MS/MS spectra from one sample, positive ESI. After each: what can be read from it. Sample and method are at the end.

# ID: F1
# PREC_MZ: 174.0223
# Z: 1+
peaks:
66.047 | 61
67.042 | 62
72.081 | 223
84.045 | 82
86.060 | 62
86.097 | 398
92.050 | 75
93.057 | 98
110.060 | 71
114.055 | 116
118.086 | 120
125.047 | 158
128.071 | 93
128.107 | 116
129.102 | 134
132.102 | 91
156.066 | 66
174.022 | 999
Best ion formula, uncertain: C6H8NO3S+. This spectrum alone may not be enough to confirm it. The spectrum may be mixed. tR 10.6 min. Collision energy 53.

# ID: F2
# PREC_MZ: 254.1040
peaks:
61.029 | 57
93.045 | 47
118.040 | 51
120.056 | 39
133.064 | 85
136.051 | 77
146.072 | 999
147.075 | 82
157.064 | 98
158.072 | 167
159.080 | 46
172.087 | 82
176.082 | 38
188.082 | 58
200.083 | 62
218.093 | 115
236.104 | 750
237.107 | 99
Fragments with one fitting formula: 172.087 C10H10N3+, 158.072 C9H8N3+, 146.072 C8H8N3+, 118.040 C6H4N3+, 61.029 C2H5O2+. The spectrum may be mixed. tR 10.6 min. Collision energy 53.

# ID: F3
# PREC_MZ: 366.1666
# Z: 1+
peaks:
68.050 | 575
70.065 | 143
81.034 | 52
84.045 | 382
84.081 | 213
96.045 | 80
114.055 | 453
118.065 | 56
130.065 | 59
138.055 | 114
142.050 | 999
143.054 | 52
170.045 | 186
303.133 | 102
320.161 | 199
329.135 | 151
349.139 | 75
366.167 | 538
Best ion formula, uncertain: C17H24N3O6+. This spectrum alone may not be enough to confirm it. tR 10.6 min. Collision energy 53.
Peak formulas, by exact mass: m/z 68.050 C4H6N+ | m/z 70.065 C4H8N+ | m/z 81.034 C5H5O+ | m/z 84.045 C4H6NO+ | m/z 84.081 C5H10N+ | m/z 96.045 C5H6NO+ | m/z 114.055 C5H8NO2+ | m/z 118.065 C8H8N+ | m/z 130.065 C9H8N+ | m/z 138.055 C7H8NO2+ | m/z 142.050 C6H8NO3+ | m/z 170.045 C7H8NO4+ (C10H16N2O2 lost) | m/z 320.161 C16H22N3O4+ (CH2O2 lost) | m/z 366.167 precursor

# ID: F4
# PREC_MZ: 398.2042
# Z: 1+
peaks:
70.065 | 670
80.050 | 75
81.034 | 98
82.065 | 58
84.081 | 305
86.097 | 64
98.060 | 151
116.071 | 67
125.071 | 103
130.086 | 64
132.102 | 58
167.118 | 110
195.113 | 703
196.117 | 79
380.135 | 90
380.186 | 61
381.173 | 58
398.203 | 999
Tentative formulas, best first: C17H28N5O6+ 0.45. Fragments with one fitting formula: 167.118 C9H15N2O+, 132.102 C6H14NO2+, 130.086 C6H12NO2+, 125.071 C6H9N2O+, 116.071 C5H10NO2+, 98.060 C5H8NO+, 86.097 C5H12N+, 84.081 C5H10N+, 82.065 C5H8N+, 81.034 C5H5O+, 80.050 C5H6N+, 70.065 C4H8N+. Often a marker: 84.081 (lysine or pipecolate immonium), 70.065 (proline immonium); isomers are possible. tR 10.6 min. Collision energy 53.

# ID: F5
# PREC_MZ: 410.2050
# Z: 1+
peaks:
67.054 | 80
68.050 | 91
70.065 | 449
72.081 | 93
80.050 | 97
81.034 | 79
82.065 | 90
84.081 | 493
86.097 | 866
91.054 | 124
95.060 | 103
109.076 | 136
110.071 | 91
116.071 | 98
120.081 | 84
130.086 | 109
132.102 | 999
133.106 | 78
Fragments with one fitting formula: 132.102 C6H14NO2+, 130.086 C6H12NO2+, 120.081 C8H10N+, 116.071 C5H10NO2+, 110.071 C5H8N3+, 109.076 C6H9N2+, 95.060 C5H7N2+, 91.054 C7H7+, 86.097 C5H12N+, 84.081 C5H10N+, 82.065 C5H8N+, 81.034 C5H5O+, 80.050 C5H6N+, 72.081 C4H10N+, 70.065 C4H8N+, 68.050 C4H6N+, 67.054 C5H7+. Often a marker: 86.097 (leucine or isoleucine immonium), 84.081 (lysine or pipecolate immonium), 70.065 (proline immonium); isomers are possible. The spectrum may be mixed. tR 10.6 min. Collision energy 53.

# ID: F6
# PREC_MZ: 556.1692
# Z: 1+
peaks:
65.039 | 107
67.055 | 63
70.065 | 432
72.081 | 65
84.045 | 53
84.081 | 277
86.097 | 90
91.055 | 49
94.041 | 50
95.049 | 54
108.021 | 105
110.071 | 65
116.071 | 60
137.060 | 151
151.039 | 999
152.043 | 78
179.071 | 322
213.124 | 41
Tentative formulas, best first: C28H27N3NaO8+ 0.08. Fragments with one fitting formula: 137.060 C8H9O2+, 116.071 C5H10NO2+, 110.071 C5H8N3+, 95.049 C6H7O+, 86.097 C5H12N+, 84.081 C5H10N+, 84.045 C4H6NO+, 72.081 C4H10N+, 70.065 C4H8N+, 67.055 C5H7+, 65.039 C5H5+. Often a marker: 84.081 (lysine or pipecolate immonium), 70.065 (proline immonium); isomers are possible. tR 10.6 min. Collision energy 53.

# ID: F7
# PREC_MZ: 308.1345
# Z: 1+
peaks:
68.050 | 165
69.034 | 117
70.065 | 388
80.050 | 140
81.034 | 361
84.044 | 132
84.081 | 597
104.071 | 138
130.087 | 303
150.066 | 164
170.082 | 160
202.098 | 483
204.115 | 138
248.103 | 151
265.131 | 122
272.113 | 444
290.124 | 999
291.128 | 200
C12H22NO8+; most likely C12H21NO8 as [M+H]+. No structure assigned. tR 10.6 min. Collision energy 53.
Peak formulas, by exact mass: m/z 68.050 C4H6N+ | m/z 69.034 C4H5O+ | m/z 70.065 C4H8N+ | m/z 80.050 C5H6N+ | m/z 81.034 C5H5O+ | m/z 84.044 C4H6NO+ | m/z 84.081 C5H10N+ | m/z 104.071 C4H10NO2+ | m/z 130.087 C6H12NO2+ (C6H10O6 lost) | m/z 170.082 C8H12NO3+ (C4H10O5 lost) | m/z 272.113 C12H18NO6+ (2 H2O lost) | m/z 290.124 C12H20NO7+ (H2O lost)

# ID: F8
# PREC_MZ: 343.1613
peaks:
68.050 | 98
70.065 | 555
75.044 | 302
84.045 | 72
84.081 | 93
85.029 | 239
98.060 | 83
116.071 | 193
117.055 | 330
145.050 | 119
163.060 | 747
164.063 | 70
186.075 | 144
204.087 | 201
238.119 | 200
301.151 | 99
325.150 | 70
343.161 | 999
Best ion formula, uncertain: C14H23N4O6+. Another ion of the same compound would help confirm this. tR 10.6 min. Collision energy 53.
Peak formulas, by exact mass: m/z 68.050 C4H6N+ | m/z 70.065 C4H8N+ | m/z 75.044 C3H7O2+ | m/z 84.045 C4H6NO+ | m/z 84.081 C5H10N+ | m/z 85.029 C4H5O2+ | m/z 98.060 C5H8NO+ | m/z 116.071 C5H10NO2+ | m/z 117.055 C5H9O3+ | m/z 145.050 C6H9O4+ (C8H14N4O2 lost) | m/z 163.060 C6H11O5+ (C8H12N4O lost) | m/z 186.075 C6H10N4O3+• | m/z 204.087 C8H14NO5+ (C6H9N3O lost) | m/z 238.119 C11H16N3O3+ (C3H7NO3 lost) | m/z 301.151 C12H21N4O5+ (C2H2O lost) | m/z 325.150 C14H21N4O5+ (H2O lost) | m/z 343.161 precursor

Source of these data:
Species named by the depositors: Mus musculus
Acquired on: Thermo Q Exactive Orbitrap
Run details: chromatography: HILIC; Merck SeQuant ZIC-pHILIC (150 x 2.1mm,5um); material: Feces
Title: Human to mouse microbiota transfer model demonstrates disease-modifying effects of the short-chain fatty acid biotherapy modified microbiota
Repository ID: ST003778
